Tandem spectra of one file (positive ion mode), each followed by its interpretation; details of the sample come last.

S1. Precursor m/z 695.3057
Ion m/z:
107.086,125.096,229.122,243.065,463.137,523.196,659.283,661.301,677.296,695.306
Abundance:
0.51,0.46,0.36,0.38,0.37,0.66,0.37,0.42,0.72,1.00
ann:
C8H11+,C8H13O+,C15H17O2+,C14H11O4+,-,C29H31O9+,C38H43O10+ (loss of 2 H2O),-,C38H45O11+ (loss of H2O),C38H47O12+ (precursor)
Annotation: Best ion formula, uncertain: C38H47O12+. Another ion of the same compound would help confirm this. RT 3.0 min.

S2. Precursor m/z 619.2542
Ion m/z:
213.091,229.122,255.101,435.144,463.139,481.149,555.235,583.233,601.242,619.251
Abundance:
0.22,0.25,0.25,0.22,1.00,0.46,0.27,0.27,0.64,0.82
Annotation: Neutral losses: 2 H2O to 583.233. Ranked ion formulas (unconfirmed): C27H43N2O12S+, score 0.38; C33H40NaO10+, score 0.14. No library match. RT 2.8 min.

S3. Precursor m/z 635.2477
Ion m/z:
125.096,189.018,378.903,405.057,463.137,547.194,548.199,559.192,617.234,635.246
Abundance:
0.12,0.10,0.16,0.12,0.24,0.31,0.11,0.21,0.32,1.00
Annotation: No formula scored well. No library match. RT 2.8 min.

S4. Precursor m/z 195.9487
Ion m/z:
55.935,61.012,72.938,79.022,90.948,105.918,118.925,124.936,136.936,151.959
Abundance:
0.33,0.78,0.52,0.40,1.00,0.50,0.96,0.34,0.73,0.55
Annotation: Likely inorganic or metal-containing ion. RT 2.8 min.

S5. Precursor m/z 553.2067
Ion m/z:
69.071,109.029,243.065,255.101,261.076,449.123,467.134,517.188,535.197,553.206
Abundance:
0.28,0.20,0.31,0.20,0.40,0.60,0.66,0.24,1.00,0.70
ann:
C5H9+,C6H5O2+,C14H11O4+,C16H15O3+,C14H13O5+,C25H21O8+,C25H23O9+ (loss of C5H10O),C30H29O8+ (loss of 2 H2O),C30H31O9+ (loss of H2O),C30H33O10+ (precursor)
Annotation: C30H33O10+; most likely C30H32O10 as [M+H]+. No structure assigned. RT 3.0 min.

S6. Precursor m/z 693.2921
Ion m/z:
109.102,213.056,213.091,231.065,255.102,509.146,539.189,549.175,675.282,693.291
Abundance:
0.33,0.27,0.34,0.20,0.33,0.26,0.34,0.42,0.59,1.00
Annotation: Neutral losses: H2O to 675.282. Ranked ion formulas (unconfirmed): C36H44F3O10+, score 0.85; C36H46NaO12+, score 0.11. Top candidate: [M+H]+ of C36H43F3O10. Assuming C36H44F3O10+: main product ions: 675.282 C36H42F3O9+, 549.175 C28H28F3O8+, 539.189 C27H30F3O8+, 509.146 C25H24F3O8+, 255.102 C16H15O3+, 231.065 C13H11O4+, 213.091 C14H13O2+, 109.102 C8H13+. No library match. RT 2.9 min.

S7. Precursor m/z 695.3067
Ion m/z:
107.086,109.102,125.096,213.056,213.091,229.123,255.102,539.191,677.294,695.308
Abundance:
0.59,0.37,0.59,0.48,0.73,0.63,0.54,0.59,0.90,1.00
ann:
C8H11+,C8H13+,C8H13O+,C13H9O3+,C14H13O2+,C15H17O2+,C16H15O3+,C29H31O10+,C38H45O11+ (loss of H2O),C38H47O12+ (precursor)
Annotation: Best ion formula, uncertain: C38H47O12+. Another ion of the same compound would help confirm this. RT 2.9 min.

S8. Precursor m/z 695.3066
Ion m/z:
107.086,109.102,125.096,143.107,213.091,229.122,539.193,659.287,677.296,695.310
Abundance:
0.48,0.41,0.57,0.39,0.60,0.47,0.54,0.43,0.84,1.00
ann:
C8H11+,C8H13+,C8H13O+,C8H15O2+,C14H13O2+,C15H17O2+,C29H31O10+,C38H43O10+ (loss of 2 H2O),C38H45O11+ (loss of H2O),C38H47O12+ (precursor)
Annotation: Best ion formula, uncertain: C38H47O12+. Another ion of the same compound would help confirm this. RT 2.9 min.

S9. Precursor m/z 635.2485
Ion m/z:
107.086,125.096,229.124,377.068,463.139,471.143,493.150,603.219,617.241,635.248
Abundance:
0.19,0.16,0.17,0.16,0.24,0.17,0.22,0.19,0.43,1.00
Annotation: Neutral losses: H2O to 617.241. Small ions: 107.086 C8H11+. Ranked ion formulas (unconfirmed): C34H36N4NaO7+, score 0.14. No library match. RT 2.9 min.

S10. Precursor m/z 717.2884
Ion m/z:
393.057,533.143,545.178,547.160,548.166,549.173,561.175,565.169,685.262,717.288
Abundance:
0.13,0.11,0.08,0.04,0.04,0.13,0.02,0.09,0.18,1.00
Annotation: Neutral losses: CH4O to 685.262. Ranked ion formulas (unconfirmed): C38H46NaO12+, score 0.35. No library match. RT 2.8 min.

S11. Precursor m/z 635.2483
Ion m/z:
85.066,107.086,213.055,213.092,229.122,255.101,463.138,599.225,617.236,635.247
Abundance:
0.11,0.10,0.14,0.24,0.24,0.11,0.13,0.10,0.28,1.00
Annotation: Small ions: 107.086 C8H11+, 85.066 C5H9O+. Ranked ion formulas (unconfirmed): C33H40NaO11+, score 0.42. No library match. RT 2.9 min.

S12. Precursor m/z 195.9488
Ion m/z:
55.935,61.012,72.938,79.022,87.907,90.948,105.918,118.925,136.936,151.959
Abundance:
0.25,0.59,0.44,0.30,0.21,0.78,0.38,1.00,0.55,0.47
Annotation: Likely inorganic or metal-containing ion. RT 2.8 min.

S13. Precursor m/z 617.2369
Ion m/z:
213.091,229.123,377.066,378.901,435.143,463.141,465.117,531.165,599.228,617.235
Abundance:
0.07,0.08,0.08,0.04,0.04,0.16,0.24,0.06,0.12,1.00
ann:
C14H13O2+,C15H17O2+,-,-,-,C26H23O8+,-,-,C33H36NaO9+ (loss of H2O),C33H38NaO10+ (precursor)
Annotation: Best ion formula, uncertain: C33H38NaO10+. Another ion of the same compound would help confirm this. RT 3.0 min.

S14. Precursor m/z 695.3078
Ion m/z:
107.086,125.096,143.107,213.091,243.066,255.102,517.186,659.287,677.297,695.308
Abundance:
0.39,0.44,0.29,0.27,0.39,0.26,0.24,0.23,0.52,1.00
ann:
C8H11+,C8H13O+,C8H15O2+,C14H13O2+,C14H11O4+,C16H15O3+,C30H29O8+,C38H43O10+ (loss of 2 H2O),C38H45O11+ (loss of H2O),C38H47O12+ (precursor)
Annotation: Best ion formula, uncertain: C38H47O12+. Another ion of the same compound would help confirm this. RT 2.9 min.

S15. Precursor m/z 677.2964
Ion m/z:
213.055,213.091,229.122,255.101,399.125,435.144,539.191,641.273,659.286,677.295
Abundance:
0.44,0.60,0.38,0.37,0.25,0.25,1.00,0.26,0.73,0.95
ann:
C13H9O3+,C14H13O2+,C15H17O2+,C16H15O3+,C25H19O5+,C25H23O7+,C29H31O10+,C38H41O9+ (loss of 2 H2O),C38H43O10+ (loss of H2O),C38H45O11+ (precursor)
Annotation: Best ion formula, uncertain: C38H45O11+. RT 3.0 min.

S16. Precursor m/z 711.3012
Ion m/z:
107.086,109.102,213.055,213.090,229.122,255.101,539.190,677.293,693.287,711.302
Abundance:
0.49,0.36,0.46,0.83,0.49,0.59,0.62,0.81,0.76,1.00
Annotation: Small ions: 109.102 C8H13+, 107.086 C8H11+. Ranked ion formulas (unconfirmed): C36H48NaO13+, score 0.26. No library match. RT 2.8 min.

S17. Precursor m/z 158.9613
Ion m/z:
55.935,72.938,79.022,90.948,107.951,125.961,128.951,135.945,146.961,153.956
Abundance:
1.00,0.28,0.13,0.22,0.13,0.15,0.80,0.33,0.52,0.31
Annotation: Likely inorganic or metal-containing ion. RT 2.8 min.

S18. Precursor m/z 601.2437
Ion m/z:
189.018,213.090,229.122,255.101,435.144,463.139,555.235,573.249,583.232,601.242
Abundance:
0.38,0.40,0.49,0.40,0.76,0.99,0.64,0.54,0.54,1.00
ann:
-,C14H13O2+,C15H17O2+,C16H15O3+,C25H23O7+,C26H23O8+,-,C34H37O8+ (loss of CO),C35H35O8+ (loss of H2O),C35H37O9+ (precursor)
Annotation: Best ion formula, uncertain: C35H37O9+. RT 3.0 min.

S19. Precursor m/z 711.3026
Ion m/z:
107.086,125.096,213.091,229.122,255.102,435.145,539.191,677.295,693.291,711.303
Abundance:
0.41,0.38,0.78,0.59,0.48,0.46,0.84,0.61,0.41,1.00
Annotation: Neutral losses: H2O to 693.291. Ranked ion formulas (unconfirmed): C38H47O13+, score 0.73. Top candidate: [M+H]+ of C38H46O13. Assuming C38H47O13+: fragment formulas: 693.291 C38H45O12+, 539.191 C29H31O10+, 435.145 C25H23O7+, 255.102 C16H15O3+, 229.122 C15H17O2+, 213.091 C14H13O2+, 125.096 C8H13O+, 107.086 C8H11+. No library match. RT 2.8 min.

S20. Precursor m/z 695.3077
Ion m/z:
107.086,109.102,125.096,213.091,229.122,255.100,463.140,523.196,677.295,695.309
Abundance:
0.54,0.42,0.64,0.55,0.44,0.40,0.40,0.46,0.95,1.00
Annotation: Ranked ion formulas (unconfirmed): C38H47O12+, score 0.72; C36H48NaO12+, score 0.14; C39H43N4O8+, score 0.08. Top candidate: [M+H]+ of C38H46O12. Assuming C38H47O12+: fragments: 677.295 C38H45O11+, 523.196 C29H31O9+, 463.140 C26H23O8+, 229.122 C15H17O2+, 213.091 C14H13O2+, 125.096 C8H13O+, 109.102 C8H13+, 107.086 C8H11+. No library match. RT 2.8 min.

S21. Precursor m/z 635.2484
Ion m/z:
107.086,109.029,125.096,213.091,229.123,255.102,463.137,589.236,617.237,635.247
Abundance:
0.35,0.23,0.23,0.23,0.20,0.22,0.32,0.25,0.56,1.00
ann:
C8H11+,C6H5O2+,C8H13O+,C14H13O2+,C15H17O2+,C16H15O3+,C26H23O8+,-,C35H37O10+ (loss of H2O),C35H39O11+ (precursor)
Annotation: Best ion formula, uncertain: C35H39O11+. RT 3.0 min.

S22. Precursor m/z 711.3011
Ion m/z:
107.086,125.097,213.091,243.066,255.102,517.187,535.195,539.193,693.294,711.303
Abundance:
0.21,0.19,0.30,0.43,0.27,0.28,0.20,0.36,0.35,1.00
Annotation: Neutral losses: H2O to 693.294. Ranked ion formulas (unconfirmed): C38H47O13+, score 0.77. Top candidate: [M+H]+ of C38H46O13. Assuming C38H47O13+: main product ions: 693.294 C38H45O12+, 539.193 C29H31O10+, 535.195 C30H31O9+, 517.187 C30H29O8+, 255.102 C16H15O3+, 243.066 C14H11O4+, 213.091 C14H13O2+, 125.097 C8H13O+, 107.086 C8H11+. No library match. RT 2.9 min.

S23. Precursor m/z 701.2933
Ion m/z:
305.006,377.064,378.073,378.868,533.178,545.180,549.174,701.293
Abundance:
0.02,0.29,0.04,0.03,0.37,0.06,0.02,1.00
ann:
-,C19H14NaO7+,-,-,C28H30NaO9+,-,C28H30NaO10+,C38H46NaO11+ (precursor)
Annotation: C38H46NaO11+; most likely C38H46O11 as [M+Na]+. No structure assigned. Likely class: Benzopyrans. Another ion of the same compound would help confirm this. RT 2.9 min.

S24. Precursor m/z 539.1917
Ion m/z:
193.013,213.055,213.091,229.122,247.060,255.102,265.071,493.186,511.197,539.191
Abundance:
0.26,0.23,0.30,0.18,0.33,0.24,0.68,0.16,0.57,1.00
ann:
C9H5O5+,C13H9O3+,C14H13O2+,C15H17O2+,C13H11O5+,C16H15O3+,C13H13O6+,C28H29O8+ (loss of CH2O2),C28H31O9+ (loss of CO),C29H31O10+ (precursor)
Annotation: C29H31O10+; most likely C29H30O10 as [M+H]+. No structure assigned. RT 2.9 min.

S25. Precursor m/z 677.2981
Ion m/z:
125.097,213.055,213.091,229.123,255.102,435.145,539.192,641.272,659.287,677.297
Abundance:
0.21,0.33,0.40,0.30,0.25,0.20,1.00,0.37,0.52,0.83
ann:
C8H13O+,C13H9O3+,C14H13O2+,C15H17O2+,C16H15O3+,C25H23O7+,C29H31O10+,-,C38H43O10+ (loss of H2O),C38H45O11+ (precursor)
Annotation: Best ion formula, uncertain: C38H45O11+. RT 2.9 min.

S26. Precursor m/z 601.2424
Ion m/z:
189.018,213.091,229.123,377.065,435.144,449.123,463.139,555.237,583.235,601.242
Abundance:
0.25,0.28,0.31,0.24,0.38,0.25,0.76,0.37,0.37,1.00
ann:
-,C14H13O2+,C15H17O2+,C21H13O7+,C25H23O7+,C25H21O8+,C26H23O8+,C34H35O7+ (loss of CH2O2),C35H35O8+ (loss of H2O),C35H37O9+ (precursor)
Annotation: Best ion formula, uncertain: C35H37O9+. RT 3.0 min.

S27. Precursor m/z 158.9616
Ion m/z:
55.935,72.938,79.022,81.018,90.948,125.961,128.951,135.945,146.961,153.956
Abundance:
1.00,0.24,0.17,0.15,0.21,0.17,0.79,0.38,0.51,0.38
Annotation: Likely inorganic or metal-containing ion. RT 2.8 min.

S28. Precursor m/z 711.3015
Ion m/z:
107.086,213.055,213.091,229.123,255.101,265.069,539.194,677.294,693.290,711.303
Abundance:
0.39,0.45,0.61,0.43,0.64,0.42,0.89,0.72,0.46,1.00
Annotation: Neutral losses: H2O to 693.290. Small ions: 107.086 C8H11+. Ranked ion formulas (unconfirmed): C36H48NaO13+, score 0.32. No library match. RT 2.9 min.

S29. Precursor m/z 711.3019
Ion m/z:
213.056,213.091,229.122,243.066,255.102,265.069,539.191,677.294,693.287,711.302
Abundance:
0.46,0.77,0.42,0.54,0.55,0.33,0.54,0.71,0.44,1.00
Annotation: Ranked ion formulas (unconfirmed): C36H48NaO13+, score 0.29. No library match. RT 2.9 min.

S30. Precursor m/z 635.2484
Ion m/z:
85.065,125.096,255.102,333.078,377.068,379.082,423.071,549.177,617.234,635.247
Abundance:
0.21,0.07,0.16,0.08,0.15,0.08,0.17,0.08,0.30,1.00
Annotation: Small ions: 85.065 C5H9O+. Ranked ion formulas (unconfirmed): C33H40NaO11+, score 0.32. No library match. RT 2.8 min.

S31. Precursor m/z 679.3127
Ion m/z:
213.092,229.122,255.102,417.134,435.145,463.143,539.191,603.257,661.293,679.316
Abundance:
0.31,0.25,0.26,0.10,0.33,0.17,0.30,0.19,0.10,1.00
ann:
C14H13O2+,C15H17O2+,C16H15O3+,C25H21O6+,C25H23O7+,-,C29H31O10+,-,-,C38H47O11+ (precursor)
Annotation: C38H47O11+; most likely C38H46O11 as [M+H]+. No structure assigned. Likely class: Benzopyrans. A better scan would help confirm this. RT 2.7 min.
Ranked candidates for C38H46O11 [M+H]+: CC(=CCC12OC(C)(C)C3CC(C=C4C(=O)c5c(O)c6c(c(CC(O)C(C)(C)O)c5OC431)OC(C)(CC=CC(C)(C)O)C=C6)C2=O)OC=O (13%); other (87%)

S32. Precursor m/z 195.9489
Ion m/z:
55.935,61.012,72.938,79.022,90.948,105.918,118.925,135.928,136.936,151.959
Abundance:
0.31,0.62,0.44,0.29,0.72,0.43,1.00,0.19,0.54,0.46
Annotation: Likely inorganic or metal-containing ion. RT 2.8 min.

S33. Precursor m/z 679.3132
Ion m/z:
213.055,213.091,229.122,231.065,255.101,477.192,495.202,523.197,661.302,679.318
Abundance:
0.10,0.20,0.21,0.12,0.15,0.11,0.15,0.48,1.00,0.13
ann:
C13H9O3+,C14H13O2+,C15H17O2+,C13H11O4+,C16H15O3+,C28H29O7+,C28H31O8+,C29H31O9+,C38H45O10+ (loss of H2O),C38H47O11+ (precursor)
Annotation: C38H47O11+; most likely C38H46O11 as [M+H]+. No structure assigned. Likely class: Benzopyrans. RT 2.9 min.
Ranked candidates for C38H46O11 [M+H]+: CC(=CCC12OC(C)(C)C3CC(C=C4C(=O)c5c(O)c6c(c(CC(O)C(C)(C)O)c5OC431)OC(C)(CC=CC(C)(C)O)C=C6)C2=O)OC=O (19%); other (81%)

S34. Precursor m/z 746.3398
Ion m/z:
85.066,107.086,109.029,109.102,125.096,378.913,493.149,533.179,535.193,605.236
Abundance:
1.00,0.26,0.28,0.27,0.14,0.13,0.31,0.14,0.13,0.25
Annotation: Small ions: 109.102 C8H13+, 109.029 C6H5O2+, 107.086 C8H11+, 85.066 C5H9O+. No formula scored well. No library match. RT 2.9 min.

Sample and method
Source: Garcinia hanburyi
MS platform: Q Exactive
This injection: extract: ethyl acetate (100%); material: leaves; method: Q Exactive, reverse phase C18, ESI positive
Title: sdiv ecometabolomics toydataset
